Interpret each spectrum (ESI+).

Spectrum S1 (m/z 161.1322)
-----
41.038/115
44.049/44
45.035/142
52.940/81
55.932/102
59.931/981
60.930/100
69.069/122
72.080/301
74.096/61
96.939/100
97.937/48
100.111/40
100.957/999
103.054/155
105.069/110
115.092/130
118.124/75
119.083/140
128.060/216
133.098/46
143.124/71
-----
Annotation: Best ion formula, uncertain: C12H17+. The call may need more than this one scan. Much of the strong signal is not assigned to this ion.

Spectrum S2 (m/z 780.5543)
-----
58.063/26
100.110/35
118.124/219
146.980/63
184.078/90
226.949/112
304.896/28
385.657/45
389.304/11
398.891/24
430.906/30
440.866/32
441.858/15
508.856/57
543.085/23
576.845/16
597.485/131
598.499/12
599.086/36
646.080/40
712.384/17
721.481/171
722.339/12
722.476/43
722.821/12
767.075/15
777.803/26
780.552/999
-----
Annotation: Best ion formula, uncertain: C44H79NO8P+.

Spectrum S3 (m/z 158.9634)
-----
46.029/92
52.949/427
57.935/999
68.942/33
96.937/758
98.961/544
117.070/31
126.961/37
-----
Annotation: Reads as inorganic or metal-containing ion. Estimated probability 0.80.

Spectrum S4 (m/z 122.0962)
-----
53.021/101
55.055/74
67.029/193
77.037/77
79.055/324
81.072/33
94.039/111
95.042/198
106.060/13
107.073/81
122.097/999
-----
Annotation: Ion C8H12N+, likely [M+H]+ of C8H11N; structure open.

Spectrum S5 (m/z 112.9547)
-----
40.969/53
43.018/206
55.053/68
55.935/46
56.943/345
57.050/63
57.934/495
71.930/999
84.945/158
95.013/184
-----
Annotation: Reads as inorganic or metal-containing ion. Estimated probability 0.80.

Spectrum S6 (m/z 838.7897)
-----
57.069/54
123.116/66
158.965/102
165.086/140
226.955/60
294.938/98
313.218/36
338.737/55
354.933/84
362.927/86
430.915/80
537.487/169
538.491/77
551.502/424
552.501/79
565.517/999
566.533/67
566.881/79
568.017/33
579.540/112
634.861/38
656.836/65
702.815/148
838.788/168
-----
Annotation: Best ion formula, uncertain: C52H104NO6+.
Assigned peaks: 57.069 C4H9+ | 123.116 C9H15+ | 537.487 C34H65O4+ | 551.502 C35H67O4+ | 552.501 C34H66NO4+ | 565.517 C36H69O4+ | 838.788 C52H104NO6+ precursor

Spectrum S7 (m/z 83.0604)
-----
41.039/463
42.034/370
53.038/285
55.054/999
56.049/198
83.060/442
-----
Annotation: Composition C4H7N2+; not identified further.

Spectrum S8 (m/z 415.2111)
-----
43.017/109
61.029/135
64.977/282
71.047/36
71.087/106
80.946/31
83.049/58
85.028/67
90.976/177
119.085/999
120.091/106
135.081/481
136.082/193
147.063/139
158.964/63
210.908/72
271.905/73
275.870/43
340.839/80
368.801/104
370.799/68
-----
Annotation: Ion C24H31O6+, likely [M+H]+ of C24H30O6; structure open. Estimated probability 0.80.
Assigned peaks: 43.017 C2H3O+ | 61.029 C2H5O2+ | 83.049 C5H7O+ | 85.028 C4H5O2+ | 119.085 C9H11+ | 135.081 C9H11O+

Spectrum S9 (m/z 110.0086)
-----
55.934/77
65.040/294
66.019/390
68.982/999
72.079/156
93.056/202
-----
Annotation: Neutral losses: CO2 to 66.019.

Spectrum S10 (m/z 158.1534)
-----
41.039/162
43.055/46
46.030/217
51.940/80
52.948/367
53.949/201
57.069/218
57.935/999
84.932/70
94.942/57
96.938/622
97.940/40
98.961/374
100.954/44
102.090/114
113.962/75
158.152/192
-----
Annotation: Best ion formula, uncertain: C9H20NO+. The call may need more than this one scan. Much of the strong signal is not assigned to this ion.

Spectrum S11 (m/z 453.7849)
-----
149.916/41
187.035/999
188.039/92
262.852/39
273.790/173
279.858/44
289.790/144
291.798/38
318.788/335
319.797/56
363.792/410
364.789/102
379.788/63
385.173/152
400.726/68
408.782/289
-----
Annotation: Reads as inorganic or metal-containing ion. Estimated probability 0.80.

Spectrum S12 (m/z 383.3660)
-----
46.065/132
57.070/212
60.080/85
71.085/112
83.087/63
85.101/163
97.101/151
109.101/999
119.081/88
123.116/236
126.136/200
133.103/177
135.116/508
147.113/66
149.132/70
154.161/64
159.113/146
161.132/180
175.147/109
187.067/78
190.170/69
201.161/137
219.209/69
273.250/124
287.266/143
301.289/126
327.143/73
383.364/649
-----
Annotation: Best ion formula, uncertain: C28H47+. Estimated probability 0.88.
Assigned peaks: 57.070 C4H9+ | 71.085 C5H11+ | 85.101 C6H13+ | 97.101 C7H13+ | 109.101 C8H13+ | 123.116 C9H15+ | 135.116 C10H15+ | 149.132 C11H17+ | 161.132 C12H17+ | 175.147 C13H19+ | 219.209 C16H27+ | 301.289 C22H37+ (C6H10 lost) | 383.364 C28H47+ precursor

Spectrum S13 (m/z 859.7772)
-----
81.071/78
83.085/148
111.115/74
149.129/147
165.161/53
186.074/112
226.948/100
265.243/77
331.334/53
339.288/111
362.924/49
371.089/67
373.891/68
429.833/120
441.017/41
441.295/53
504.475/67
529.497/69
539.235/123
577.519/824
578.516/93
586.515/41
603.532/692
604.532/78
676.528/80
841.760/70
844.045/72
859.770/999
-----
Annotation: Best ion formula, uncertain: C55H103O6+.
Assigned peaks: 83.085 C6H11+ | 331.334 C24H43+ | 339.288 C21H39O3+ | 529.497 C36H65O2+ | 577.519 C37H69O4+ | 603.532 C39H71O4+ | 841.760 C55H101O5+ (H2O lost) | 859.770 C55H103O6+ precursor

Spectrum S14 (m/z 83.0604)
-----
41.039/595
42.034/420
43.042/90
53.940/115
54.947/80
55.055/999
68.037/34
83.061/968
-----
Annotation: Composition C4H7N2+; not identified further.

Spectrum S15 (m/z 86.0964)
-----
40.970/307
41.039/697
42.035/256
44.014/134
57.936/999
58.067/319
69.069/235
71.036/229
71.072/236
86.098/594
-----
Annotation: Neutral losses: NH3 to 69.069, C2H7N to 41.039. Small ions: 69.069 C5H9+, 41.039 C3H5+.

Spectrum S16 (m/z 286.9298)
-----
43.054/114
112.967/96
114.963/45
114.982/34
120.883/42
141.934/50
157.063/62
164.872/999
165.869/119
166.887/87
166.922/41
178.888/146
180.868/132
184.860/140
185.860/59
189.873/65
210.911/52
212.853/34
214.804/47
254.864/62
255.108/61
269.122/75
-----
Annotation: Reads as inorganic or metal-containing ion. Estimated probability 0.80.

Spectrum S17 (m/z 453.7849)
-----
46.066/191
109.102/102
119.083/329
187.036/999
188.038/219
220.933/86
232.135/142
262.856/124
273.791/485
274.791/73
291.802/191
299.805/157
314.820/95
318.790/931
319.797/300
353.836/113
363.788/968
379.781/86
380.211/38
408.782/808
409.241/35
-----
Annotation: Reads as inorganic or metal-containing ion. Estimated probability 0.80.

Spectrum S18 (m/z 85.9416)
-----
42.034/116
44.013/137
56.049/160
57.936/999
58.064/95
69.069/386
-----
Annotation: Unassigned.

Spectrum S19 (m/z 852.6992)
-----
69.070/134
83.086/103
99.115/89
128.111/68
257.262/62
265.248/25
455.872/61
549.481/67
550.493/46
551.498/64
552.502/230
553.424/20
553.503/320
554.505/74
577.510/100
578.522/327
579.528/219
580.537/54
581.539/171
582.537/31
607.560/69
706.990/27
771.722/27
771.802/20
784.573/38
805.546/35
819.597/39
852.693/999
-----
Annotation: Small ions: 83.086 C6H11+, 69.070 C5H9+.

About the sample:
Sample origin: Homo sapiens
Instrument: 6545 Q-TOF LC/MS
Study: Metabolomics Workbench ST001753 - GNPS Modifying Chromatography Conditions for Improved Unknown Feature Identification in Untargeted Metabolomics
Tags: GNPS
Accession: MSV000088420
